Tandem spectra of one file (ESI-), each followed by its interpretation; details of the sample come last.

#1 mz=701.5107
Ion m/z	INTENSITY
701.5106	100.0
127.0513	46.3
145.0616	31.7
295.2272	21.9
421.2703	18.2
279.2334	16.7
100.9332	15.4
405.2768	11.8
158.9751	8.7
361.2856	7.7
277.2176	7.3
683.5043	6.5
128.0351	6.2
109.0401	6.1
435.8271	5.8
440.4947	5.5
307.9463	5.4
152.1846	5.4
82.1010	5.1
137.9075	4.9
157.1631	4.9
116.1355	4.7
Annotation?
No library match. Candidate ion formulas, none certain: C41H69N2O7- (score 0.44, explains 61%). It comes off at 6.9 min. CE 30.

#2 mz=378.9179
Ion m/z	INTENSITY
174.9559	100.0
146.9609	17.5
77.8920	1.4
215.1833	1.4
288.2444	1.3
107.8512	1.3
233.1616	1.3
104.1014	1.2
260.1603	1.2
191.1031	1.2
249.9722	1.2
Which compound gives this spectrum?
Likely inorganic or metal-containing ion. It comes off at 7.0 min. CE 30.

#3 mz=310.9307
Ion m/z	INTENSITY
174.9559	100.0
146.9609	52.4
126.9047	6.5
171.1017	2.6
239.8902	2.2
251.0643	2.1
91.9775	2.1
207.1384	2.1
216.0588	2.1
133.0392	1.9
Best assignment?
Likely inorganic or metal-containing ion. A better scan would help confirm this. The spectrum may be mixed. It comes off at 6.9 min. CE 30.

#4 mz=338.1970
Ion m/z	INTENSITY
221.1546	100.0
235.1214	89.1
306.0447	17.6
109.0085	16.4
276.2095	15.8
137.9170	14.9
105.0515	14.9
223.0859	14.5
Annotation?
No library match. Candidate ion formulas, none certain: C18H28NO5- (score 0.76, explains 54%). If right, neutral C18H29NO5, [M-H]-. It comes off at 7.0 min. CE 30.

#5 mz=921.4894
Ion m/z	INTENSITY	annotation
152.9956	100.0	C3H6O5P-
431.2198	8.9	C21H36O7P-
433.2357	7.2	C21H38O7P-
279.2336	5.7	C18H31O2-
171.0061	5.0	C3H8O6P-
78.9587	4.9	O3P-
277.2177	4.8	C18H29O2-
218.0393	2.2
96.9692	1.9
818.0209	1.8
487.2489	1.7
789.4064	1.6
549.5275	1.5
717.1144	1.5
387.2654	1.5
78.1064	1.5
323.1670	1.5
266.1306	1.4
104.9747	1.4
371.2715	1.4
What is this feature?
[M-H]- of C45H80O15P2; a weak lead is CCC=CC=CC=CCCCCCCCCCC(=O)OCC(O)COP(=O)(O)OCC(O)COP(=O)(O)OCC(O)COC(=O)CCCCCCCCC=CC=CCCCCC or something close to it. It comes off at 7.0 min. CE 30.
Chance of each structure for C45H80O15P2 [M-H]-: CCC=CC=CC=CCCCCCCCCCC(=O)OCC(O)COP(=O)(O)OCC(O)COP(=O)(O)OCC(O)COC(=O)CCCCCCCCC=CC=CCCCCC 0.42 | other 0.58

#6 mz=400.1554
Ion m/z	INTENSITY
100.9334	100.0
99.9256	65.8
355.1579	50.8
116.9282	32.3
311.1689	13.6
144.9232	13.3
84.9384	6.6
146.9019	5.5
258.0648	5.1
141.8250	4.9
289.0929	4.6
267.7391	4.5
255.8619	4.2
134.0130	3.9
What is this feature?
Likely metal adduct ion. It comes off at 6.9 min. CE 30.

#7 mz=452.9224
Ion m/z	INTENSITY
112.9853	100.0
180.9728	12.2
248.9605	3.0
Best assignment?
Reads as salt cluster ion (C7H7O14Na6-). It comes off at 6.9 min. CE 30.

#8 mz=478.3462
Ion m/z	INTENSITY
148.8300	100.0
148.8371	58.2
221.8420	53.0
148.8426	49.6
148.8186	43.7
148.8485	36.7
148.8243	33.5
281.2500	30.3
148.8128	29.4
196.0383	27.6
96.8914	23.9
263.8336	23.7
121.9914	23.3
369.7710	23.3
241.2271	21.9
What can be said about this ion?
Tentative composition C25H49O8-. The selected precursor is its M+1 isotope peak. It comes off at 6.9 min. CE 30.

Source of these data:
Sample origin: Helicoverpa armigera
MS platform: Thermo Fusion Tribrid Orbitrap
Time: early response (0.5-6 h)
Material: whole larvae
Method: negative mode
Medium: artificial diet
Treatment: artificial diet (control)
This injection: sample source: Early
Data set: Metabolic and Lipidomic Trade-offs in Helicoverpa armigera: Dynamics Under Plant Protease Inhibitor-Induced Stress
